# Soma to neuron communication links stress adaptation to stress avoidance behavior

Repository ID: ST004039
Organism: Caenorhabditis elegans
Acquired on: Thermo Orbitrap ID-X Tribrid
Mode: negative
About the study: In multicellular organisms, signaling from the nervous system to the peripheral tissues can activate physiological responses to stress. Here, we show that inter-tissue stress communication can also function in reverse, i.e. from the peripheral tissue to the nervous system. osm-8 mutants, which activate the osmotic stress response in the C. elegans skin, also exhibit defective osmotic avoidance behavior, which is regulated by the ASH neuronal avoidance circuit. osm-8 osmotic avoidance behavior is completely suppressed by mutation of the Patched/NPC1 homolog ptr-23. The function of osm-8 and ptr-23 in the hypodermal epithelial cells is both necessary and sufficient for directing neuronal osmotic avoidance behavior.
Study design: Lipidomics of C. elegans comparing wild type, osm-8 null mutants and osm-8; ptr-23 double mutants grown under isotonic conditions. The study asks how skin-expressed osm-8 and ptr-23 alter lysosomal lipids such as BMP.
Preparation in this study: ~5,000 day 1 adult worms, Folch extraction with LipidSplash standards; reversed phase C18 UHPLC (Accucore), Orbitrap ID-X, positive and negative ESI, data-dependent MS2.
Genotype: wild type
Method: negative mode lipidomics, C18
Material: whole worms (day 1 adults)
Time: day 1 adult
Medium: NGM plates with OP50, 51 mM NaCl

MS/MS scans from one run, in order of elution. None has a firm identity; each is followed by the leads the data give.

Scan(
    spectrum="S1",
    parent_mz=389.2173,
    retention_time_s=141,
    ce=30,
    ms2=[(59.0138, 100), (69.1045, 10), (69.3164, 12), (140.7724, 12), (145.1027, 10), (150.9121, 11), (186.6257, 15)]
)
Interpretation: Ion formula probably C19H33O8-. Estimated probability 0.85. The spectrum may be mixed.
Peak assignments: m/z 59.0138 C2H3O2- | m/z 145.1027 C11H13-

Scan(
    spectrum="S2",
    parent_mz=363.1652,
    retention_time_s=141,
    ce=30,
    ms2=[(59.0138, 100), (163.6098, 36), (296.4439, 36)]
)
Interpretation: Ion formula C16H27O9-; adduct and structure open. This scan alone may not settle the call. Estimated probability 0.90. The spectrum may be mixed.
Peak assignments: m/z 59.0138 C2H3O2-

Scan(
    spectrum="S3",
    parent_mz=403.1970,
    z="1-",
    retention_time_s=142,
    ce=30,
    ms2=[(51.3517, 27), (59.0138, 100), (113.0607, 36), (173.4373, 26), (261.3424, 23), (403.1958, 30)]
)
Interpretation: Ion formula probably C19H31O9-. Estimated probability 0.62. The spectrum may be mixed.
Peak assignments: m/z 59.0138 C2H3O2- | m/z 113.0607 C6H9O2- | m/z 403.1958 precursor

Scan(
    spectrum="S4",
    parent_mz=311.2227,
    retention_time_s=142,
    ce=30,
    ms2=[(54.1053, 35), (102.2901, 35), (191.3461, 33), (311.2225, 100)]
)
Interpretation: Ion formula C18H31O4-; adduct and structure open. This scan alone may not settle the call. The spectrum may be mixed.

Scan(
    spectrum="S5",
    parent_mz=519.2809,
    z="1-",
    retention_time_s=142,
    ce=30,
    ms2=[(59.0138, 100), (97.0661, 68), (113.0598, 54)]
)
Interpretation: Ion formula probably C25H43O11-. This ion alone may not settle the call. Estimated probability 0.57. The spectrum may be mixed.
Peak assignments: m/z 59.0138 C2H3O2- | m/z 97.0661 C6H9O- | m/z 113.0598 C6H9O2-

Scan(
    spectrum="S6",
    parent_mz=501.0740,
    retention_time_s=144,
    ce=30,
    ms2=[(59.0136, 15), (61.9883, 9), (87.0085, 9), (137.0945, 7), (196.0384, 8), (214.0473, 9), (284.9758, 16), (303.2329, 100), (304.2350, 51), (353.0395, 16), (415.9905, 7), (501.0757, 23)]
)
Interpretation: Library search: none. No formula scored well. The spectrum may be mixed.

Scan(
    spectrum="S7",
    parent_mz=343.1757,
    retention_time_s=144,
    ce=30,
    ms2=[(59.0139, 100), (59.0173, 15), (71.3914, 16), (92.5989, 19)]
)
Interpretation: Ion formula C17H27O7-; adduct and structure open. This scan alone may not settle the call. Estimated probability 0.96. The spectrum may be mixed.
Peak assignments: m/z 59.0139 C2H3O2-

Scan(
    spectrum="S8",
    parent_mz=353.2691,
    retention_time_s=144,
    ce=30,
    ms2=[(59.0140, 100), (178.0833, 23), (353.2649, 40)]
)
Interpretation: Ion formula C21H37O4-; adduct and structure open. This scan alone may not settle the call. Estimated probability 0.96. The spectrum may be mixed.
Peak assignments: m/z 59.0140 C2H3O2-
Chance of each structure: Octadeca-3,13-dienyl acetate, CCCCC=CCCCCCCCCC=CCCOC(C)=O as [M+HCOO]-, p=8% | 3-[(Z)-octadec-9-enoxy]-3-oxopropanoic acid, CCCCCCCCC=CCCCCCCCCOC(=O)CC(=O)O as [M-H]-, p=3% | none of these, p=89%

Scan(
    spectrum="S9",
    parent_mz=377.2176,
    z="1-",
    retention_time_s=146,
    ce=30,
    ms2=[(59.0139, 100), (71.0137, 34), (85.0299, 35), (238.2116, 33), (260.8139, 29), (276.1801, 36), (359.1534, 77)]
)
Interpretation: Ion formula probably C18H33O8-. The spectrum may be mixed.

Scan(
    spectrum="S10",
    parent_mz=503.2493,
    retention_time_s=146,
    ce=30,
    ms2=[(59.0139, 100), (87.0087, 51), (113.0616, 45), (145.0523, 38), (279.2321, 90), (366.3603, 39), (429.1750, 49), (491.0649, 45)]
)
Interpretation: Ion formula probably C24H39O11-. This ion alone may not settle the call. Estimated probability 0.88. The spectrum may be mixed.
Peak assignments: m/z 59.0139 C2H3O2- | m/z 87.0087 C3H3O3- | m/z 113.0616 C6H9O2- | m/z 279.2321 C18H31O2-

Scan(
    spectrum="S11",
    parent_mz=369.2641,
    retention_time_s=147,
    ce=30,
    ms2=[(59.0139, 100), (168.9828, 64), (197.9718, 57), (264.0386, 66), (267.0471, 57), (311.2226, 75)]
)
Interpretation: Ion formula probably C21H37O5-. The spectrum may be mixed.

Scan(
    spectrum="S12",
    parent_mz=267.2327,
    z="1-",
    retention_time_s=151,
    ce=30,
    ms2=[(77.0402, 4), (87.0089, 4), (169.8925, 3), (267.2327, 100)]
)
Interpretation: Ion formula probably C17H31O2-.

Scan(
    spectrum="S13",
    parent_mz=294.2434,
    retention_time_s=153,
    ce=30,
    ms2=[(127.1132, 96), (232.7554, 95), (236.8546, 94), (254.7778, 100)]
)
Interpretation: Ion formula probably C18H32NO2-. Much of the strong signal is not assigned to this ion.

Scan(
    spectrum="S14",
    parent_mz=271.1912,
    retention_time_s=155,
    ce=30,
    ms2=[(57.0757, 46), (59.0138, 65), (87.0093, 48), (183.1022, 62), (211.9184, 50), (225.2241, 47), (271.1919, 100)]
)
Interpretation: Ion formula probably C15H27O4-. Estimated probability 0.87. The spectrum may be mixed.
Peak assignments: m/z 59.0138 C2H3O2- | m/z 87.0093 C3H3O3- (C12H24O lost) | m/z 183.1022 C10H15O3- (C5H12O lost) | m/z 271.1919 precursor

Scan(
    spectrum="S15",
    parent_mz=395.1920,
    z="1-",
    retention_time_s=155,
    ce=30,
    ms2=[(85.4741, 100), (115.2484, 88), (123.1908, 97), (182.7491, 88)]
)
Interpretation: Ion formula probably C17H31O10-. This ion alone may not settle the call. Much of the strong signal is not assigned to this ion. The spectrum may be mixed.
